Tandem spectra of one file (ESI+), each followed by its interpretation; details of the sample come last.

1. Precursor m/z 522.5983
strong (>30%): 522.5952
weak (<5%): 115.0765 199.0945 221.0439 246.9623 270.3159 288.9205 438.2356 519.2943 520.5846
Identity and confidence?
Best ion formula, uncertain: C36H76N+. Retention 9.3 min.

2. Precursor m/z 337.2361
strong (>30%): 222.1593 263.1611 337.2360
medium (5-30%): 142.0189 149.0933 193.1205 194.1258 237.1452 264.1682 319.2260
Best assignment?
Best ion formula, uncertain: C20H33O4+. A better scan would help confirm this. Retention 7.3 min.

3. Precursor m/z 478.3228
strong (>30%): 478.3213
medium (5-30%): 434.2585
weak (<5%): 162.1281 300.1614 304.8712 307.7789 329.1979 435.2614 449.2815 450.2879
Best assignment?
Best ion formula, uncertain: C33H40N3+. Retention 6.4 min.
Peak formulas, by exact mass: 478.3213 = C33H40N3+ precursor; 450.2879 = C31H36N3+ (loss of C2H4); 434.2585 = C30H32N3+ (loss of C3H8); 329.1979 = C23H25N2+; 162.1281 = C11H16N+
Structure candidates, most likely first: CCN=C1C=CC(=C(c2ccc(N(CC)CC)cc2)c2ccc(N(CC)CC)cc2)c2ccccc21 as [M+H]+ 0.38; cascade blue, CCNc1cc(C(=C2C=CC(=[N+](CC)CC)C=C2)c2ccc(N(CC)CC)cc2)cc2ccccc12 as [M]+ 0.06; not listed 0.56

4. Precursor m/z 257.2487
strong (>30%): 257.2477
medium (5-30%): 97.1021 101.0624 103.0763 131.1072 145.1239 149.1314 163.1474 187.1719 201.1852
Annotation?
Best ion formula, uncertain: C16H33O2+. Retention 8.7 min.

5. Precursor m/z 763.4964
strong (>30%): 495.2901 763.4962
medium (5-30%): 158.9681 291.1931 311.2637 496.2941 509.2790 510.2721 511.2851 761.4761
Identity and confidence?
Best ion formula, uncertain: C38H76KO12+. Another ion of the same compound would help confirm this. Retention 9.7 min.

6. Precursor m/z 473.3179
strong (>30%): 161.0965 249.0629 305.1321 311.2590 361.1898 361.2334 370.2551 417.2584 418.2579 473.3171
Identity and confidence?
The ion is C29H46O3P+. A better scan would help confirm this. Retention 10.1 min.

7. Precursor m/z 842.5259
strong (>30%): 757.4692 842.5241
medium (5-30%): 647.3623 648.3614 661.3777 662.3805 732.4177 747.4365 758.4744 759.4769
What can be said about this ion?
C43H73N5NaO10+; most likely C43H73N5O10 as [M+Na]+. No structure assigned. A better scan would help confirm this. Retention 6.4 min.
Structure candidates for C43H73N5O10 [M+Na]+, most likely first: CCC=C(C)C1OC(=O)C(C)N(C)C(=O)C(C(C)C)NC(=O)CN(C)C(=O)C(CC(C)C)N(C)C(=O)C(C(C)C)NC(=O)C(C(C)C)OC(=O)C(C)=CCC(O)C1C 0.31; Aurilide C, CCC=C(C)C1OC(=O)C(C)N(C)C(=O)C(C(C)C)N=C(O)CN(C)C(=O)C(C(C)CC)N(C)C(=O)C(C(C)C)N=C(O)C(C(C)C)OC(=O)C(C)=CCC(O)C1C 0.17; not listed 0.52

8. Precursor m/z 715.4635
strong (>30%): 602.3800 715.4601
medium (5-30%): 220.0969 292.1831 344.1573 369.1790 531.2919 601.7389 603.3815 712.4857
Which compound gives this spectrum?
C37H64N4NaO8+; most likely C37H64N4O8 as [M+Na]+. No structure assigned. A better scan would help confirm this. Retention 7.2 min.
Structure candidates for C37H64N4O8 [M+Na]+, most likely first: CCCCCCC1OC(=O)C(C(C)C)N(C)C(=O)C2CCCN2C(=O)C(C(C)C)OC(=O)C(C(C)C)N(C)C(=O)C(C(C)C)NC(=O)C1C (in silico) 0.04; Veraguamide I, (rel)-, CCCCCC1OC(=O)C(C(C)C)N(C)C(=O)C2CCCN2C(=O)C(C(C)CC)OC(=O)C(C(C)C)N(C)C(=O)C(C(C)C)N=C(O)C1C 0.04; CCCCCC1OC(=O)C(C(C)C)N(C)C(=O)C2CCCN2C(=O)C(C(C)C)OC(=O)C(C(C)CC)N(C)C(=O)C(C(C)C)NC(=O)C1C (in silico) 0.03; not listed 0.89

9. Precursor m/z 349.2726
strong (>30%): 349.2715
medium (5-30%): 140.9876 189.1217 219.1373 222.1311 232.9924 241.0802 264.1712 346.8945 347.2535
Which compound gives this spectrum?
Best ion formula, uncertain: C22H37O3+. A better scan would help confirm this. Retention 8.1 min.

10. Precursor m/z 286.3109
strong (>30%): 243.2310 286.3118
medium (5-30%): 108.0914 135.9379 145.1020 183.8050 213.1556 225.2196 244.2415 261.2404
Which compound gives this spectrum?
Best ion formula, uncertain: C18H40NO+. A better scan would help confirm this. Retention 8.2 min.

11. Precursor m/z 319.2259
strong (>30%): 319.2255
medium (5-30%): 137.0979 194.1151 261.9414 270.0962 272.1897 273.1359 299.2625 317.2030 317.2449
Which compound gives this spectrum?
Best ion formula, uncertain: C20H31O3+. A better scan would help confirm this. Retention 7.3 min.

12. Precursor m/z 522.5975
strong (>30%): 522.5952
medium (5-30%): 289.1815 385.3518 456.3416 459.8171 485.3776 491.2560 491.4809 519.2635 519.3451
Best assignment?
Best ion formula, uncertain: C36H76N+. A better scan would help confirm this. Retention 8.8 min.

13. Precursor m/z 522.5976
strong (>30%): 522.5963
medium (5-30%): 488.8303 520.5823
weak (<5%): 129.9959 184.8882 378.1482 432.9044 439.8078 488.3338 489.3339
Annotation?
Best ion formula, uncertain: C36H76N+. A better scan would help confirm this. Retention 9.8 min.

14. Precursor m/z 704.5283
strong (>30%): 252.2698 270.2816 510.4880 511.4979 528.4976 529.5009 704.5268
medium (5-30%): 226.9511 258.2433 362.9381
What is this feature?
C38H74NO10+; most likely C38H73NO10 as [M+H]+. No structure assigned. Retention 9.6 min.
Peak formulas, by exact mass: 704.5268 = C38H74NO10+ precursor; 529.5009 = C36H65O2+; 528.4976 = C32H66NO4+; 510.4880 = C32H64NO3+; 270.2816 = C17H36NO+; 258.2433 = C15H32NO2+; 252.2698 = C17H34N+
Structure candidates for C38H73NO10 [M+H]+, most likely first: Alpha-Galactouronosylceramide II, CCCCCCCCCCCCCCCC(O)C(COC1OC(C(=O)O)C(O)C(O)C1O)NC(=O)C(O)CCCCCCCCCCCC 0.38; not listed 0.62

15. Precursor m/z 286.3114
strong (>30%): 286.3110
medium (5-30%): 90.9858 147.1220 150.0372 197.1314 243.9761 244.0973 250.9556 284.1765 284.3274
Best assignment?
Best ion formula, uncertain: C18H40NO+. A better scan would help confirm this. Retention 6.6 min.

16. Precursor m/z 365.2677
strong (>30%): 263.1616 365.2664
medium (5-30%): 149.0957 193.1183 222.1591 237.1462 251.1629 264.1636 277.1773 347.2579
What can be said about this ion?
Best ion formula, uncertain: C20H38NaO4+. Retention 8.3 min.
Peak formulas, by exact mass: 365.2664 = C20H38NaO4+ precursor; 347.2579 = C20H36NaO3+ (loss of H2O); 277.1773 = C15H26NaO3+ (loss of C5H12O); 263.1616 = C14H24NaO3+; 251.1629 = C13H24NaO3+; 237.1462 = C12H22NaO3+; 193.1183 = C10H18NaO2+; 149.0957 = C10H13O+

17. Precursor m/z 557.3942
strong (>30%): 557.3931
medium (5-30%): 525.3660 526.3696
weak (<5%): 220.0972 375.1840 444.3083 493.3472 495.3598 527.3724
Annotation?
C31H54N2NaO5+; most likely C31H54N2O5 as [M+Na]+. No structure assigned. Retention 8.1 min.
Peak formulas, by exact mass: 557.3931 = C31H54N2NaO5+ precursor; 525.3660 = C30H50N2NaO4+ (loss of CH4O); 220.0972 = C12H14NO3+
Structure candidates for C31H54N2O5 [M+Na]+, most likely first: CCCCCCCCCC(C)=CC(CC=CCCC(=O)N(C)C(COC)C(=O)N1CCCC1C(C)=O)OC 0.30; not listed 0.70

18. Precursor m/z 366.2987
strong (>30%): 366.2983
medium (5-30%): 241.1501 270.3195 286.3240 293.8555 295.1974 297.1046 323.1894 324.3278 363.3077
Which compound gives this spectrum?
Best ion formula, uncertain: C20H41NNaO3+. Another ion of the same compound would help confirm this. Retention 6.7 min.

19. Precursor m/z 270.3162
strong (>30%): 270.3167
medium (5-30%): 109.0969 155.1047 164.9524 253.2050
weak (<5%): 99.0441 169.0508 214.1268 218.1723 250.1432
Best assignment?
Best ion formula, uncertain: C18H40N+. A better scan would help confirm this. Retention 6.6 min.

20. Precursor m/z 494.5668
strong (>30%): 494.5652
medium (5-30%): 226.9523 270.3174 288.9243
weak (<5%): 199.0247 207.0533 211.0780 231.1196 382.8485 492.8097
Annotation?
Best ion formula, uncertain: C34H72N+. A better scan would help confirm this. Retention 9.4 min.

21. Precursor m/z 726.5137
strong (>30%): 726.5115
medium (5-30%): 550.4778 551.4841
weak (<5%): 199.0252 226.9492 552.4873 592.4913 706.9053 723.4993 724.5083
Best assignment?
Best ion formula, uncertain: C38H73NNaO10+. Retention 9.6 min.
Peak formulas, by exact mass: 726.5115 = C38H73NNaO10+ precursor; 550.4778 = C32H65NNaO4+; 199.0252 = C8H7O6+
Structure candidates for C38H73NO10 [M+Na]+, most likely first: Alpha-Galactouronosylceramide II, CCCCCCCCCCCCCCCC(O)C(COC1OC(C(=O)O)C(O)C(O)C1O)NC(=O)C(O)CCCCCCCCCCCC 0.38; not listed 0.62

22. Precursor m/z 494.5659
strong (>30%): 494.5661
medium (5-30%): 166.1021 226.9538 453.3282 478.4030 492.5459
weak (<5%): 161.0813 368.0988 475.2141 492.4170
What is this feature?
Best ion formula, uncertain: C34H72N+. Retention 9.9 min.

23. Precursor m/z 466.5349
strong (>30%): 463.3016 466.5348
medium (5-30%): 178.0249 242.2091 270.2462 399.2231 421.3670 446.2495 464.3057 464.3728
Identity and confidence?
Best ion formula, uncertain: C32H68N+. A better scan would help confirm this. Retention 9.6 min.

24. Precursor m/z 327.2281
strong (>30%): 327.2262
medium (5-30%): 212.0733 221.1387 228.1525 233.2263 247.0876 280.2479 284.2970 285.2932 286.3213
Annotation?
Best ion formula, uncertain: C20H32NaO2+. Another ion of the same compound would help confirm this. Retention 8.9 min.

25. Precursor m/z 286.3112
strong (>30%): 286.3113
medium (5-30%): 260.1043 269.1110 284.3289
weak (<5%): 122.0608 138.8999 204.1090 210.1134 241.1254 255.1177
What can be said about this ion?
The ion is C18H40NO+. A better scan would help confirm this. Retention 7.1 min.

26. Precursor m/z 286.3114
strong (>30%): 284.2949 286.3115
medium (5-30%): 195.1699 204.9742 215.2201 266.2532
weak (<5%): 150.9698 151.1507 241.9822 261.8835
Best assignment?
The ion is C18H40NO+. A better scan would help confirm this. Retention 8.9 min.

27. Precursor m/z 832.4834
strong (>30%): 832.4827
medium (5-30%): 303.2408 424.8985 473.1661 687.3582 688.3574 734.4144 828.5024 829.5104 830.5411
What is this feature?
Best ion formula, uncertain: C44H67N5NaO9+. A better scan would help confirm this. Retention 7.4 min.
Structure candidates for C44H67N5O9 [M+Na]+, most likely first: Pitipeptolide B, C=CCCCC1OC(=O)CNC(=O)C(C(C)CC)NC(=O)C2CCCN2C(=O)C(C(C)CC)OC(=O)C(Cc2ccccc2)N(C)C(=O)C(C(C)C)NC(=O)C1(C)C 0.24; not listed 0.76

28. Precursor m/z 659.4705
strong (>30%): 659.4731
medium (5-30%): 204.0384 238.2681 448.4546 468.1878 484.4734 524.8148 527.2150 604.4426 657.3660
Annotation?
The ion is C34H68NaO10+. Another ion of the same compound would help confirm this. Retention 9.6 min.

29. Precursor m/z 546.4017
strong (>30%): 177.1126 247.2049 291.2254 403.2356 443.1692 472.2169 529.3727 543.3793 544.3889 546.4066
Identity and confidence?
Best ion formula, uncertain: C29H56NO8+. Retention 6.2 min.

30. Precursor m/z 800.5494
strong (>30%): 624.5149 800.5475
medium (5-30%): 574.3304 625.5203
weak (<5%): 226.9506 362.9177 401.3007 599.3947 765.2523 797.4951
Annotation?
Best ion formula, uncertain: C43H78NO12+. Another ion of the same compound would help confirm this. Retention 9.5 min.
Peak formulas, by exact mass: 800.5475 = C43H78NO12+ precursor; 624.5149 = C37H70NO6+; 599.3947 = C29H59O12+; 401.3007 = C26H41O3+

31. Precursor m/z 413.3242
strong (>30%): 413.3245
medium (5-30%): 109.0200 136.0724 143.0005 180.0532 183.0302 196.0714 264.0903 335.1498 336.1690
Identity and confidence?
Best ion formula, uncertain: C22H46NaO5+. Another ion of the same compound would help confirm this. Retention 8.1 min.

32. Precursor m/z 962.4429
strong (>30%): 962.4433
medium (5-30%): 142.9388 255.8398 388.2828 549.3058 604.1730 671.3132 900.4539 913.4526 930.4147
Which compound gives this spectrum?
Best ion formula, uncertain: C45H73N5NaO10S3+. Another ion of the same compound would help confirm this. Retention 8.6 min.
Peak formulas, by exact mass: 962.4433 = C45H73N5NaO10S3+ precursor; 930.4147 = C44H69N5NaO9S3+ (loss of CH4O)

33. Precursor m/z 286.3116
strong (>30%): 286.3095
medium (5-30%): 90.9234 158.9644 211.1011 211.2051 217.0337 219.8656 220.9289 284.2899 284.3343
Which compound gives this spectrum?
Best ion formula, uncertain: C18H40NO+. A better scan would help confirm this. Retention 7.6 min.

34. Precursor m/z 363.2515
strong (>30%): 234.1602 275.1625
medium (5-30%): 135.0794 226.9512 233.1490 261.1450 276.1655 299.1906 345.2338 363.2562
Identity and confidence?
C20H36NaO4+; most likely C20H36O4 as [M+Na]+. No structure assigned. A better scan would help confirm this. Retention 7.8 min.
Peak formulas, by exact mass: 275.1625 = C15H24NaO3+ (loss of C5H12O); 261.1450 = C14H22NaO3+; 233.1490 = C13H22NaO2+

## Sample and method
Sample origin: Cyanobacteria
MS platform: maXis
Preparation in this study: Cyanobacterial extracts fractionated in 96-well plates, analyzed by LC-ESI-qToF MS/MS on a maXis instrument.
Sample: method: LC-ESI-qToF MS/MS, maXis
Data set: Cyanobacteria
Accession: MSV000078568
